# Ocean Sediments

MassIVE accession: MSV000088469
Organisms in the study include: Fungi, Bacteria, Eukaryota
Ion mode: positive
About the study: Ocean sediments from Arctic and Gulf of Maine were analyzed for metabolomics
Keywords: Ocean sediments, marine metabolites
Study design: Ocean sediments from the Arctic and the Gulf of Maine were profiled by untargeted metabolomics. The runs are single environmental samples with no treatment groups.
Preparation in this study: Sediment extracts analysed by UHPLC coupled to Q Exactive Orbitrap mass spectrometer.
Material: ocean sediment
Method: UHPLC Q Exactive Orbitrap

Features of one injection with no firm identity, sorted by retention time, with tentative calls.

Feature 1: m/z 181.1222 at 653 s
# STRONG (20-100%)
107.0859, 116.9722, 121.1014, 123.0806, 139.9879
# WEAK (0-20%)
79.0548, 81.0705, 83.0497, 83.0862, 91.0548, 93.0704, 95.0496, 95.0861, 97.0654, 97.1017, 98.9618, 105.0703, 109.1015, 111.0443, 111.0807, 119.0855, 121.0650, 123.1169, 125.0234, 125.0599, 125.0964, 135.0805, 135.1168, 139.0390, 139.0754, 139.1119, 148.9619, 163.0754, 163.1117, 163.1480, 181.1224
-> Likely formula C11H16O2 ([M+H]+, ion C11H17O2+). (p = 0.75).
Ranked candidates for C11H16O2 [M+H]+: Dihydroactinidiolide, CC1(C)CCCC2(C)OC(=O)C=C12 0.11; not listed 0.89
Peak assignments: 79.0548: C6H7+; 81.0705: C6H9+; 83.0497: C5H7O+ loss of C6H10O; 83.0862: C6H11+ loss of C5H6O2; 91.0548: C7H7+ loss of C4H10O2; 93.0704: C7H9+ loss of C4H8O2; 95.0496: C6H7O+ loss of C5H10O; 95.0861: C7H11+ loss of C4H6O2; 97.0654: C6H9O+ loss of C5H8O; 97.1017: C7H13+ loss of C4H4O2; 105.0703: C8H9+ loss of C3H8O2; 107.0859: C8H11+ loss of C3H6O2; 109.1015: C8H13+ loss of C3H4O2; 111.0443: C6H7O2+ loss of C5H10; 111.0807: C7H11O+ loss of C4H6O; 119.0855: C9H11+ loss of C2H6O2; 121.0650: C8H9O+ loss of C3H8O; 121.1014: C9H13+ loss of C2H4O2; 123.0806: C8H11O+ loss of C3H6O; 123.1169: C9H15+ loss of C2H2O2; 125.0599: C7H9O2+ loss of C4H8; 125.0964: C8H13O+ loss of C3H4O; 135.0805: C9H11O+ loss of C2H6O; 135.1168: C10H15+ loss of CH2O2; 139.0754: C8H11O2+ loss of C3H6; 139.1119: C9H15O+ loss of C2H2O; 163.1117: C11H15O+ loss of H2O; 181.1224: precursor

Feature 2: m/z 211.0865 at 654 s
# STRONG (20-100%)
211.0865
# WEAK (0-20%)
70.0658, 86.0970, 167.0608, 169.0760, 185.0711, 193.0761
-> [M+H]+ of C13H10N2O, probably 1-acetyl beta carboline, CC(=O)c1nccc2c1[nH]c1ccccc12. (p = 0.74).
Ranked candidates for C13H10N2O [M+H]+: 1-acetyl beta carboline, CC(=O)c1nccc2c1[nH]c1ccccc12 0.74; 1-(9H-pyrido[3,4-b]indol-4-yl)ethanone, CC(=O)c1cncc2[nH]c3ccccc3c12 0.05; not listed 0.21
Peak assignments: 169.0760: C11H9N2+ loss of C2H2O; 185.0711: C11H9N2O+ loss of C2H2; 193.0761: C13H9N2+ loss of H2O; 211.0865: precursor

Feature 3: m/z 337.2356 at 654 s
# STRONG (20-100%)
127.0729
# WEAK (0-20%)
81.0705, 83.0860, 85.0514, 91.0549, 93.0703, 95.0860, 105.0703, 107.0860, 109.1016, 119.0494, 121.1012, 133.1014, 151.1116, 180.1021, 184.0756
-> Low-mass fragments fit 109.1016 C8H13+, 107.0860 C8H11+, 95.0860 C7H11+, 81.0705 C6H9+.

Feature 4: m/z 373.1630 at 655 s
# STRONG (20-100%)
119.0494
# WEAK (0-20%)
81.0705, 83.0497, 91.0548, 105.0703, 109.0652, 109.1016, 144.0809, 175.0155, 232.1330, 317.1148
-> Likely formula C21H24O6 ([M+H]+, ion C21H25O6+). (p = 0.73).
Ranked candidates for C21H24O6 [M+H]+: Cc1ccc(C(=O)OCC(CO)(CO)COC(=O)c2ccc(C)cc2)cc1 (in silico) 0.14; not listed 0.86
Peak assignments: 83.0497: C5H7O+; 91.0548: C7H7+; 105.0703: C8H9+; 109.1016: C8H13+; 119.0494: C8H7O+

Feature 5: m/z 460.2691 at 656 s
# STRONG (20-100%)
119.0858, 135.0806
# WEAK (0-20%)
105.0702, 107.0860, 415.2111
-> Candidate ion formulas, none certain: C26H38NO6+ (score 0.89, explains 94%). If C26H38NO6+: fragments: 135.0806 C9H11O+, 119.0858 C9H11+, 107.0860 C8H11+, 105.0702 C8H9+. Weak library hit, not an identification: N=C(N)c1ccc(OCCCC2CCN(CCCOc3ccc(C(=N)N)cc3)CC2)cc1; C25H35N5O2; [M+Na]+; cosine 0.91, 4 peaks.

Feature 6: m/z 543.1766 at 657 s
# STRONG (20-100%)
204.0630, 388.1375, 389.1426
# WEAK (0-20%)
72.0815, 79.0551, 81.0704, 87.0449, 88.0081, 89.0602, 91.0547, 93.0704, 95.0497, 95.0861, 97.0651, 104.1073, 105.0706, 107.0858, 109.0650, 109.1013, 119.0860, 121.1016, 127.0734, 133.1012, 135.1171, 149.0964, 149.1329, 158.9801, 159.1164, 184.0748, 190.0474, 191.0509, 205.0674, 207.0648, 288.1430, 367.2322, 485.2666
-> Low-mass fragments fit 149.1329 C11H17+, 149.0964 C10H13O+, 135.1171 C10H15+, 133.1012 C10H13+, 121.1016 C9H13+, 119.0860 C9H11+, 109.1013 C8H13+, 109.0650 C7H9O+, 107.0858 C8H11+, 105.0706 C8H9+, 104.1073 C5H14NO+, 95.0861 C7H11+, 95.0497 C6H7O+, 93.0704 C7H9+, 91.0547 C7H7+, 89.0602 C4H9O2+, 81.0704 C6H9+.

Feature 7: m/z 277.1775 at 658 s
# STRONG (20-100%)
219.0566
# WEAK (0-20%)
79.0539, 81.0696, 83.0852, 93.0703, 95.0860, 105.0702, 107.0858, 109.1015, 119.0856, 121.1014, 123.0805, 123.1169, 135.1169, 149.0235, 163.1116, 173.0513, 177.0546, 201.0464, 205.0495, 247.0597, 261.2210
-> Tentative composition C15H26NaO3+. A better scan would help confirm this. Some main peaks are unassigned, so the spectrum may be mixed.

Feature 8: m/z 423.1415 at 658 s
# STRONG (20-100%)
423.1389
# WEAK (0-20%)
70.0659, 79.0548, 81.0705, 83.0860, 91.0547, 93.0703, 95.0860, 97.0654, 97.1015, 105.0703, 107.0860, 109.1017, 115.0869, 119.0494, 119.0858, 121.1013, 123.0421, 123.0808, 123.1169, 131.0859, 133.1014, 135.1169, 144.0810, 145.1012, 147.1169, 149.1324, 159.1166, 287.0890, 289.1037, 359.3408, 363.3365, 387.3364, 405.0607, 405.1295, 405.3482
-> Low-mass fragments fit 149.1324 C11H17+, 147.1169 C11H15+, 145.1012 C11H13+, 144.0810 C10H10N+, 135.1169 C10H15+, 133.1014 C10H13+, 131.0859 C10H11+, 123.1169 C9H15+, 123.0808 C8H11O+, 121.1013 C9H13+, 119.0858 C9H11+, 115.0869 C5H11N2O+, 109.1017 C8H13+, 107.0860 C8H11+, 105.0703 C8H9+, 97.1015 C7H13+, 97.0654 C6H9O+, 95.0860 C7H11+, 93.0703 C7H9+, 91.0547 C7H7+, 83.0860 C6H11+, 81.0705 C6H9+, 79.0548 C6H7+.
